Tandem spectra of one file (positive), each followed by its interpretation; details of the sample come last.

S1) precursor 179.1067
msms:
  86.0937: 3
  91.0530: 2
  105.0723: 2
  117.0677: 3
  118.0461: 4
  119.0849: 55  # C9H11+ loss of C2H4O2
  120.0474: 2
  128.0514: 3
  133.0678: 3
  133.1008: 12  # C10H13+ loss of CH2O2
  134.1013: 3
  137.0636: 2
  137.0961: 9  # C9H13O+ loss of C2H2O
  139.9640: 2
  140.0605: 3
  158.0598: 2
  161.0998: 12
  168.1001: 2
  179.1067: 100  # C11H15O2+ (precursor)
Interpretation: Likely formula C11H14O2 ([M+H]+, ion C11H15O2+). A better scan would help confirm this. (p = 0.82). Observed at 156 s.

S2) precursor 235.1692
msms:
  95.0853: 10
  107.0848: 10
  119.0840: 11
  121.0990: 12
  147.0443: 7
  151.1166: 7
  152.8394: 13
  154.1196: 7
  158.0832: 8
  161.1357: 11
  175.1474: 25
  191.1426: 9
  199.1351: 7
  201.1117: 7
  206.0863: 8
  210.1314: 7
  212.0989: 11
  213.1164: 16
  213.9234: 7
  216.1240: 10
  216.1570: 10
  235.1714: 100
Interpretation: Composition C15H23O2+; not identified further. Observed at 149 s.

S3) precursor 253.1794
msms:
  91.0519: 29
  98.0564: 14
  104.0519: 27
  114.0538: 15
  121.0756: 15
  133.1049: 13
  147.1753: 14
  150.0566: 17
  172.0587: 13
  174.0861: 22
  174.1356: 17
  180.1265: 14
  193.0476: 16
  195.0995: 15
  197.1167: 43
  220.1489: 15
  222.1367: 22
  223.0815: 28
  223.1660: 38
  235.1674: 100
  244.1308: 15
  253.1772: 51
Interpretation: Mass differences fit H2O to 235.1674, CH5N to 222.1367, C4H8 to 197.1167. Observed at 150 s.

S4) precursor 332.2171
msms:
  86.0956: 34  # C5H12N+
  116.0726: 11
  120.0779: 10
  132.1008: 12  # C6H14NO2+
  166.0875: 15  # C9H12NO2+ loss of C6H18N2O3
  167.0860: 13  # C13H11+ loss of C2H19N3O5
  173.1296: 70  # C8H17N2O2+ loss of C7H13NO3
  185.1632: 10  # C10H21N2O+ loss of C5H9NO4
  187.0868: 9
  201.1242: 100  # C9H17N2O3+ loss of C6H13NO2
  203.0799: 10
  210.1389: 10
  211.1072: 11
  245.0992: 11
  289.1679: 13
  291.1461: 13
  300.1292: 10
  301.1347: 11
  314.2062: 13  # C15H28N3O4+ loss of H2O
  323.6661: 11
  330.1799: 12
  330.2205: 17
Interpretation: Best ion formula, uncertain: C15H30N3O5+. A better scan would help confirm this. (p = 0.82). Observed at 159 s.
Candidates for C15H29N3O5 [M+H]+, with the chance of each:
- Ser-Ile-Ile, CCC(C)C(NC(=O)C(NC(=O)C(N)CO)C(C)CC)C(=O)O, p=10%
- Ser-Ile-Leu, CCC(C)C(NC(=O)C(N)CO)C(=O)NC(CC(C)C)C(=O)O, p=9%
- Ser-Leu-Leu, CC(C)CC(NC(=O)C(CC(C)C)NC(=O)C(N)CO)C(=O)O, p=8%
- Ser-Leu-Ile, CCC(C)C(NC(=O)C(CC(C)C)NC(=O)C(N)CO)C(=O)O, p=6%
- Thr-Val-Leu, CC(C)CC(NC(=O)C(NC(=O)C(N)C(C)O)C(C)C)C(=O)O, p=4%
- other, p=63%

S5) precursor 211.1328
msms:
  84.9599: 3
  95.0817: 3
  107.0476: 5  # C7H7O+ loss of C5H12O2
  107.0899: 3
  109.0637: 7  # C7H9O+ loss of C5H10O2
  119.0825: 6
  133.1045: 26
  134.1037: 3
  137.0600: 5  # C8H9O2+ loss of C4H10O
  141.0584: 4
  143.0685: 5  # C7H11O3+ (*C1C(=O)CCC1CC(=O)O)
  147.1176: 10  # C11H15+ loss of CH2O2 + H2O
  151.1125: 51  # C10H15O+ (*C1CCC(=O)C1CC=CCC)
  152.1085: 3
  155.0721: 8
  164.0713: 4
  169.0890: 3
  175.1119: 9  # C12H15O+ loss of 2 H2O
  189.0663: 3
  193.1218: 31  # C12H17O2+ loss of H2O
  194.1218: 3
  211.1334: 100  # C12H19O3+ (precursor)
Interpretation: [M+H]+ of C12H18O3, probably Jasmonic acid, CCC=CCC1C(=O)CCC1CC(=O)O. (p = 0.79). Observed at 155 s.
Candidates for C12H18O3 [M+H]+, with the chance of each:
- Jasmonic acid, CCC=CCC1C(=O)CCC1CC(=O)O, p=79%
- other, p=21%

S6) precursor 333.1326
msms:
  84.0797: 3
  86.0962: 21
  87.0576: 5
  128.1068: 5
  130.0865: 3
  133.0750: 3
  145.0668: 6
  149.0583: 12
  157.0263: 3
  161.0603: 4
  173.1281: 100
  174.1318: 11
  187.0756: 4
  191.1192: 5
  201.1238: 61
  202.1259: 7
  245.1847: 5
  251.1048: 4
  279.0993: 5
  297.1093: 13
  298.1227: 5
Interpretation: Reads as calcium adduct ion (CaC12H25N2O6+). (p = 0.50). Observed at 148 s.

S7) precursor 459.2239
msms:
  86.0971: 8  # C5H12N+
  96.0830: 5
  129.1035: 4  # C6H13N2O+
  201.1216: 4  # C9H17N2O3+
  211.1124: 5  # C15H15O+
  215.1384: 9  # C10H19N2O3+
  225.0957: 15
  229.1569: 6
  265.0897: 5
  279.1445: 5  # C13H19N4O3+ loss of C10H12O3
  327.1359: 4  # C18H19N2O4+ loss of C5H12N2O2
  331.1580: 4
  344.1779: 5
  379.1677: 5  # C22H23N2O4+ loss of CH8N2O2
  412.1573: 5
  441.2189: 5
  449.1700: 5
  456.2794: 7
  457.1241: 6
  457.2025: 8
  457.2621: 9
  459.2230: 100  # C23H31N4O6+ (precursor)
Interpretation: Best ion formula, uncertain: C23H31N4O6+. This ion alone may not settle the call. (p = 0.70). Observed at 145 s.

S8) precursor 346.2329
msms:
  86.0954: 19  # C5H12N+
  101.0724: 7  # C4H9N2O+
  116.0684: 6
  118.0798: 10
  119.0844: 6  # C9H11+
  126.1267: 6  # C8H16N+
  143.1328: 6
  171.1169: 7  # C13H15+ loss of C3H17N3O5
  182.0825: 8  # C9H12NO3+ loss of C7H20N2O2
  184.1124: 7  # C13H14N+ loss of C3H18N2O5
  187.1440: 100  # C9H19N2O2+ loss of C7H13NO3
  188.1474: 7
  204.0686: 8
  215.1404: 63  # C10H19N2O3+ loss of C6H13NO2
  216.1440: 10
  241.0952: 7
  251.0757: 7
  286.1171: 8
  328.2089: 8
  329.2158: 7
  344.1810: 12
  344.6964: 7
Interpretation: Likely formula C16H31N3O5 ([M+H]+, ion C16H32N3O5+). A better scan would help confirm this. (p = 0.84). Observed at 147 s.

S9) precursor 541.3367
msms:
  112.1127: 4  # C7H14N+
  129.1405: 4
  140.9049: 3
  156.0779: 3
  163.0760: 4  # C10H11O2+
  191.0697: 27  # C11H11O3+
  192.0701: 4
  200.1405: 3
  242.1040: 4  # C11H16NO5+
  248.1293: 5  # C14H18NO3+
  340.1776: 3
  382.1302: 4
  459.2696: 3
  469.2556: 5
  481.1229: 3
  498.4881: 4
  538.2797: 4
  539.2294: 3
  539.2932: 6
  539.3259: 12
  539.7878: 4
  541.3369: 100  # C30H45N4O5+ (precursor)
Interpretation: Best ion formula, uncertain: C30H45N4O5+. A better scan would help confirm this. (p = 0.72). Observed at 146 s.

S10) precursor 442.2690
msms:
  205.1337: 9  # C12H17N2O+
  206.1172: 63  # C12H16NO2+
  207.1217: 9
  220.1349: 6  # C13H18NO2+
  276.2056: 8  # C16H26N3O+ loss of C9H10O3
  277.1903: 15  # C16H25N2O2+ loss of C9H11NO2
  294.2176: 11  # C16H28N3O2+ loss of C9H8O2
  371.1962: 2
  424.2620: 3  # C25H34N3O3+ loss of H2O
  425.2461: 8  # C25H33N2O4+ loss of NH3
  442.2686: 100  # C25H36N3O4+ (precursor)
Interpretation: Likely formula C25H35N3O4 ([M+H]+, ion C25H36N3O4+). Likely class: Phenols. (p = 0.86). Observed at 155 s.
Candidates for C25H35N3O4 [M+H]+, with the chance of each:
- NCCCCN(CCCNC(=O)CCc1ccc(O)cc1)C(=O)CCc1ccc(O)cc1 (in silico), p=11%
- O=C(CCc1ccc(O)cc1)NCCCCNCCCNC(=O)CCc1ccc(O)cc1 (in silico), p=5%
- other, p=84%

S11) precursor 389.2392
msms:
  86.0962: 72  # C5H12N+
  116.0697: 16  # C5H10NO2+
  120.0798: 17  # C8H10N+
  136.0755: 17  # C8H10NO+
  164.0735: 18
  173.1297: 96  # C8H17N2O2+
  189.1235: 100  # C8H17N2O3+
  190.1268: 26
  201.1212: 93  # C9H17N2O3+ loss of C8H16N2O3
  204.0714: 22
  207.0675: 33
  228.1682: 18  # C11H22N3O2+ loss of C6H11NO4
  269.1291: 16
  310.1165: 19
  314.2063: 48  # C15H28N3O4+ loss of C2H5NO2
  335.1986: 17
  352.1797: 17
  370.1255: 18
  387.1580: 30
  387.1935: 28
  387.2576: 23
  389.2395: 51  # C17H33N4O6+ (precursor)
Interpretation: Best ion formula, uncertain: C17H33N4O6+. (p = 0.57). Observed at 147 s.
Candidates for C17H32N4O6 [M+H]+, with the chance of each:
- CCC(C)C(NC(=O)C(N)CO)C(=O)NC(C(=O)NC(C)C(=O)O)C(C)C, p=14%
- other, p=86%

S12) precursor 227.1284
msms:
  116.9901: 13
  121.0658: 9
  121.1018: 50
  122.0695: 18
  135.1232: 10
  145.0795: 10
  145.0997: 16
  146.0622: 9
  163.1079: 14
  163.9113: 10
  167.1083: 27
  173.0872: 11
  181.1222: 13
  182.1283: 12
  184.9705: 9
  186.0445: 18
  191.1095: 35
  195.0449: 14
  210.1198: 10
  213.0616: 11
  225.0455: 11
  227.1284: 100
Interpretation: Best ion formula, uncertain: C12H19O4+. Observed at 152 s.

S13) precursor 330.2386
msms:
  76.0392: 8  # C2H6NO2+
  116.0737: 8
  118.0860: 10  # C5H12NO2+
  123.0450: 10  # C7H7O2+
  136.0740: 13  # C8H10NO+ loss of C8H22N2O3
  145.0669: 11
  149.0587: 12  # C9H9O2+ loss of C7H23N3O2
  171.1498: 80  # C9H19N2O+ loss of C7H13NO3
  172.1523: 6
  179.0714: 19  # C10H11O3+ loss of C6H21N3O
  185.1673: 7
  199.1450: 100  # C10H19N2O2+ loss of C6H13NO2
  200.1441: 7  # C14H18N+ loss of C2H14N2O4
  201.1202: 10
  231.1703: 10  # C11H23N2O3+ loss of C5H9NO
  232.1777: 7
  239.1513: 8
  268.0684: 8
  279.0995: 9
  297.1158: 17
  328.2186: 7
  330.2379: 28  # C16H32N3O4+ (precursor)
Interpretation: Best ion formula, uncertain: C16H32N3O4+. (p = 0.57). Observed at 147 s.
Candidates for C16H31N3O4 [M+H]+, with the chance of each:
- COC(=O)C(NC(=O)C(NC(=O)C(N)C(C)C)C(C)C)C(C)C, p=5%
- Val-Val-Ile, CCC(C)C(NC(=O)C(NC(=O)C(N)C(C)C)C(C)C)C(=O)O, p=4%
- CCCCNC(=O)C(C)N(C(=O)C(N)CCCC)C(C)C(=O)O, p=4%
- other, p=87%

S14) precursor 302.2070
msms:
  86.0960: 63  # C5H12N+
  103.1006: 10
  121.0683: 13
  130.0637: 10  # C9H8N+ loss of C5H20N2O4
  132.1017: 17  # C6H14NO2+ loss of C8H14N2O2
  133.0598: 12  # C4H9N2O3+ loss of C10H19NO
  135.0394: 9  # C3H7N2O4+ loss of C11H21N
  143.1172: 100  # C7H15N2O+ loss of C7H13NO3
  161.0929: 13  # C6H13N2O3+ loss of C8H15NO
  167.0701: 22
  171.1138: 94  # C8H15N2O2+ loss of C6H13NO2
  172.1129: 8  # C12H14N+ loss of C2H14N2O4
  177.0518: 9
  209.0805: 25
  225.0797: 8
  227.0988: 18
  255.1137: 9
  259.0515: 9
  263.1374: 11
  279.1667: 11
  300.1076: 15
  302.2041: 24  # C14H28N3O4+ (precursor)
Interpretation: Likely formula C14H27N3O4 ([M+H]+, ion C14H28N3O4+). A better scan would help confirm this. (p = 0.70). Observed at 159 s.
Candidates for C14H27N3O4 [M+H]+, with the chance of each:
- CC(C)CC(N)C(=O)NCC(=O)NC(CC(C)C)C(=O)O, p=5%
- Gly-Leu-Leu, CC(C)CC(NC(=O)C(CC(C)C)NC(=O)CN)C(=O)O, p=4%
- Gly-Leu-Ile, CCC(C)C(NC(=O)C(CC(C)C)NC(=O)CN)C(=O)O, p=4%
- Gly-Ile-Leu, CCC(C)C(NC(=O)CN)C(=O)NC(CC(C)C)C(=O)O, p=3%
- other, p=84%

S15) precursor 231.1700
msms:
  86.0968: 11  # C5H12N+ loss of C6H11NO3
  95.0606: 2  # C5H7N2+ loss of C6H16O3
  112.0168: 2
  113.0510: 2
  123.0054: 3
  131.0823: 2  # C5H11N2O2+ loss of C6H12O
  132.1013: 18  # C6H14NO2+ loss of C5H9NO
  147.1116: 2  # C6H15N2O2+ loss of C5H8O
  148.0993: 2
  165.0538: 2
  167.1050: 2  # C10H15O2+ loss of CH8N2O
  168.1054: 2
  176.1310: 2
  185.1605: 4
  192.0996: 2
  195.0998: 4
  203.0431: 2
  213.1381: 2
  213.1622: 4
  223.0808: 2
  225.1461: 3
  231.1699: 100  # C11H23N2O3+ (precursor)
Interpretation: Likely formula C11H22N2O3 ([M+H]+, ion C11H23N2O3+). (p = 0.83). Observed at 151 s.

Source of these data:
Sample origin: Mus musculus
Acquired on: maXis
Preparation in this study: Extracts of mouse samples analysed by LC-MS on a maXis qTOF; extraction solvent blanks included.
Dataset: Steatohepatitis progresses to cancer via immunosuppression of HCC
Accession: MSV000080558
